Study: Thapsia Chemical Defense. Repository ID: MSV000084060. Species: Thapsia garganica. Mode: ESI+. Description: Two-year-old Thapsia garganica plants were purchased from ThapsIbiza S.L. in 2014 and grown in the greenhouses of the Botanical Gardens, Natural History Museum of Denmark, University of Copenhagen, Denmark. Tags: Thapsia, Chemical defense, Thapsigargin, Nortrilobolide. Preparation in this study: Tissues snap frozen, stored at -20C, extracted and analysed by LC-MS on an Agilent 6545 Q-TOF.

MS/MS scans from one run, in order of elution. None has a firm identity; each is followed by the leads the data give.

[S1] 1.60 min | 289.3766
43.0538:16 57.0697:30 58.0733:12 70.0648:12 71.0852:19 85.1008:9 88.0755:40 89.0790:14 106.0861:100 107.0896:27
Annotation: By mass alone: 88.0755 C4H10NO+, 85.1008 C6H13+, 71.0852 C5H11+, 70.0648 C4H8N+, 57.0697 C4H9+, 43.0538 C3H7+.

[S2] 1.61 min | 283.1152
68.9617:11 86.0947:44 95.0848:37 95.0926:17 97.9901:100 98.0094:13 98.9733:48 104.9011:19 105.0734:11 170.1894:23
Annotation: By mass alone: 95.0848 C7H11+.

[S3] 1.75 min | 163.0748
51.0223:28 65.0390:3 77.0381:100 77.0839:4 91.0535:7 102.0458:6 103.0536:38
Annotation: Tentatively Methylcinnamate, COC(=O)C=Cc1ccccc1 or a related isomer (C10H10O2, [M+H]+). Confidence 0.54.
Annotated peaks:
  51.0223: C4H3+
  77.0381: C6H5+ (C4H6O2 lost)
  91.0535: C7H7+ (C3H4O2 lost)
  103.0536: C8H7+ (C2H4O2 lost)
Chance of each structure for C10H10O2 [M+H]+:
  Methylcinnamate, COC(=O)C=Cc1ccccc1, p=0.32
  none of these, p=0.68

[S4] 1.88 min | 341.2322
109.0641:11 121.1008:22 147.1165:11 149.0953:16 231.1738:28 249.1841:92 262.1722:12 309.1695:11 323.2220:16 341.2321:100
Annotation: Likely formula C19H32O5 ([M+H]+, ion C19H33O5+). Confidence 0.82.
Annotated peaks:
  109.0641: C7H9O+
  121.1008: C9H13+
  147.1165: C11H15+
  149.0953: C10H13O+
  231.1738: C16H23O+
  249.1841: C16H25O2+ (C3H8O3 lost)
  323.2220: C19H31O4+ (H2O lost)
  341.2321: C19H33O5+ (precursor)

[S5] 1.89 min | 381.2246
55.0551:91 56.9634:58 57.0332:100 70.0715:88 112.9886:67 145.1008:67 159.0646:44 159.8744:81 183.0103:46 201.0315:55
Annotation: By mass alone: 145.1008 C11H13+, 57.0332 C3H5O+, 55.0551 C4H7+.

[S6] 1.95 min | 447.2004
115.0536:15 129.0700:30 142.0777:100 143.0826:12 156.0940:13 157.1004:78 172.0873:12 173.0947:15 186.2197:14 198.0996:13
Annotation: Likely formula C24H30O8 ([M+H]+, ion C24H31O8+). Confidence 0.71.
Annotated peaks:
  115.0536: C9H7+
  129.0700: C10H9+
  142.0777: C11H10+•
  156.0940: C12H12+•
  157.1004: C12H13+
  172.0873: C12H12O+•
  173.0947: C12H13O+

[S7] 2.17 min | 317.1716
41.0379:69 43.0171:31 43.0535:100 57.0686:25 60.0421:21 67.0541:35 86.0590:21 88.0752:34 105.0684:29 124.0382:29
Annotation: By mass alone: 88.0752 C4H10NO+, 86.0590 C4H8NO+, 67.0541 C5H7+, 57.0686 C4H9+, 43.0535 C3H7+, 43.0171 C2H3O+, 41.0379 C3H5+.

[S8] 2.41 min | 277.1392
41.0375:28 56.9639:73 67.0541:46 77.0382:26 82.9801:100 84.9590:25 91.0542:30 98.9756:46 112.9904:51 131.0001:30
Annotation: Ion formula probably C14H22NaO4+. This spectrum alone may not be enough to confirm it. Some main peaks are unassigned, so the spectrum may be mixed.

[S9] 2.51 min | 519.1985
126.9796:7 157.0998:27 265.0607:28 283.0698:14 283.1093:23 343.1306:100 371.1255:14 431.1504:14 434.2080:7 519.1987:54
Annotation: Ion formula probably C25H36KO9+. Another ion of the same compound would help confirm this. Confidence 0.73.
Annotated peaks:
  126.9796: C3H4KO3+
  157.0998: C12H13+
  265.0607: C15H14KO2+
  343.1306: C18H24KO4+
  371.1255: C19H24KO5+
  519.1987: C25H36KO9+ (precursor)

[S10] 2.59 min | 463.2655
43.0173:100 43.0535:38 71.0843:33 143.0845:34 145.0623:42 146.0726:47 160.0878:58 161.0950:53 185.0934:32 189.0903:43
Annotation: By mass alone: 71.0843 C5H11+, 43.0535 C3H7+, 43.0173 C2H3O+.

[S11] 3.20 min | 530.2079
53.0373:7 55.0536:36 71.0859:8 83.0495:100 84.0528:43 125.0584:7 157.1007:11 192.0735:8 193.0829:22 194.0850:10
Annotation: [M+Na]+ of C26H34O10; best candidate, uncertain: Neohelmanthicin A, CC=C(C)C(=O)OC(c1cc(OC)c2c(c1)OCO2)C(C)OC(=O)C(C)(O)C(C)OC(=O)C(C)=CC. What was isolated is the M+1 isotope of that ion. Confidence 0.51.

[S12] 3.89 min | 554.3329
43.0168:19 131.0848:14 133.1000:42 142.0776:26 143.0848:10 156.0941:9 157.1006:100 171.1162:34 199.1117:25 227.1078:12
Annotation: Ion formula probably C29H48NO9+. Confidence 0.60.
Annotated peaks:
  43.0168: C2H3O+
  131.0848: C10H11+
  133.1000: C10H13+
  142.0776: C11H10+•
  143.0848: C11H11+
  157.1006: C12H13+
  171.1162: C13H15+
  199.1117: C14H15O+

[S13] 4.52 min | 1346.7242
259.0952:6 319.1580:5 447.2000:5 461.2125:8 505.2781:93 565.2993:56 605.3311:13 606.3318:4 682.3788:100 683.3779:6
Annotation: The ion is C70H108NO24+. Another ion of the same compound would help confirm this. Some main peaks are unassigned, so the spectrum may be mixed.

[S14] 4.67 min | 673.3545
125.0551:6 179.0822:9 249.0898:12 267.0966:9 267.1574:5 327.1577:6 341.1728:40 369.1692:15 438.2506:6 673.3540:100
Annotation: Ion formula probably C35H54NaO11+. Confidence 0.58.
Annotated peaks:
  267.0966: C15H16NaO3+
  369.1692: C22H25O5+
  673.3540: C35H54NaO11+ (precursor)

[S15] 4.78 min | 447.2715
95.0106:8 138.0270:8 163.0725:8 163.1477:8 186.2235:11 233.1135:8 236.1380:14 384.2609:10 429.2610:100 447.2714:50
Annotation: Precursor loses H2O to 429.2610. By mass alone: 163.1477 C12H19+.

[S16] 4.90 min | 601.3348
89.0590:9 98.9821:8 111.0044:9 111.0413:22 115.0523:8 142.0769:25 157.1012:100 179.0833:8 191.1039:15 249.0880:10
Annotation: Formula candidates: C32H50NaO9+, score 0.14. By mass alone: 157.1012 C12H13+, 89.0590 C4H9O2+.

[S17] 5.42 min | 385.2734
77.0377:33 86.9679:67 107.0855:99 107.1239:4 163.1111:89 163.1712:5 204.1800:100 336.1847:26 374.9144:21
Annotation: Ion formula probably C25H37O3+. Confidence 0.73.
Annotated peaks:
  77.0377: C6H5+
  107.0855: C8H11+
  163.1111: C11H15O+
Chance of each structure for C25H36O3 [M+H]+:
  CC(C)(C)c1cc(CCC(=O)OCC2CC3C=CC2C3)cc(C(C)(C)C)c1O, p=0.04
  CCOC1=CC2=C(C=O)CC3C(CCC4(C)C3CCC4(C)C(C)=O)C2(C)CC1, p=0.04
  COc1cc(C)c(CCC(C)=CC=CC(C)=CC(=O)OCC(C)C)c(C)c1C (in silico), p=0.03
  none of these, p=0.89

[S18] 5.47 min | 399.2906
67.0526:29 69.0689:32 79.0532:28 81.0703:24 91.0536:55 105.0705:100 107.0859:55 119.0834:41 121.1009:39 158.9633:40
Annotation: Ion formula probably C26H39O3+. Confidence 0.60.
Annotated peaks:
  69.0689: C5H9+
  79.0532: C6H7+
  81.0703: C6H9+
  91.0536: C7H7+
  105.0705: C8H9+
  107.0859: C8H11+
  121.1009: C9H13+

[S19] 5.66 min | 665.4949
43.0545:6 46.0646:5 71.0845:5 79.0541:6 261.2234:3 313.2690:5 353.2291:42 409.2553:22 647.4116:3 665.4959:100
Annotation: Ion formula probably C37H70NaO8+. Confidence 0.77.
Annotated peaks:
  43.0545: C3H7+
  71.0845: C5H11+
  79.0541: C6H7+
  409.2553: C21H38NaO6+
  665.4959: C37H70NaO8+ (precursor)

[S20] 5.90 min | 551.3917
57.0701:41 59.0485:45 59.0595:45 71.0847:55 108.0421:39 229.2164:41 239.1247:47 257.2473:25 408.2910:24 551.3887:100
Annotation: By mass alone: 71.0847 C5H11+, 59.0595 C2H7N2+, 59.0485 C3H7O+, 57.0701 C4H9+.

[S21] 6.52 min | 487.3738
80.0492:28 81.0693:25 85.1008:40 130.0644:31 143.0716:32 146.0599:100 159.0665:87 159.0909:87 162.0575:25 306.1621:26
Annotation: Formula candidates: C26H51N2O6+, score 0.35. By mass alone: 159.0909 C10H11N2+, 130.0644 C9H8N+, 85.1008 C6H13+, 81.0693 C6H9+, 80.0492 C5H6N+. Possible markers: 159.0909 (tryptophan immonium), 130.0644 (indole methylene).

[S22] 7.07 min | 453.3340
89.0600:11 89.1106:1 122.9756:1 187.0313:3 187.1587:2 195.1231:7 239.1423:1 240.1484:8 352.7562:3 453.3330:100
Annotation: Ion formula probably C28H46NaO3+. Another ion of the same compound would help confirm this. Confidence 0.82.
Annotated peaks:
  239.1423: C17H19O+
  453.3330: C28H46NaO3+ (precursor)

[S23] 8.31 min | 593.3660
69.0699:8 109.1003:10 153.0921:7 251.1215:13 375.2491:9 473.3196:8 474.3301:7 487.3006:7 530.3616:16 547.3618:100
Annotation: Precursor loses CH2O2 to 547.3618. By mass alone: 109.1003 C8H13+, 69.0699 C5H9+.

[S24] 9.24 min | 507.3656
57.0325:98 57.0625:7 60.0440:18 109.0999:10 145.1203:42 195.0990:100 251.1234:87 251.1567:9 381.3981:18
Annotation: By mass alone: 60.0440 C2H6NO+, 57.0325 C3H5O+.

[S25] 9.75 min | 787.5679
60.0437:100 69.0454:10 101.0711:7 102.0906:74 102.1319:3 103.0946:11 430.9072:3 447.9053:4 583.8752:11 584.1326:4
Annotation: By mass alone: 101.0711 C4H9N2O+, 69.0454 C3H5N2+, 60.0437 C2H6NO+.

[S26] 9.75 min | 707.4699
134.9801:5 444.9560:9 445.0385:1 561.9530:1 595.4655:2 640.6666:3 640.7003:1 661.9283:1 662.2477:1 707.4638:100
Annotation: Ion formula probably C40H68O8P+. A better scan would help confirm this.
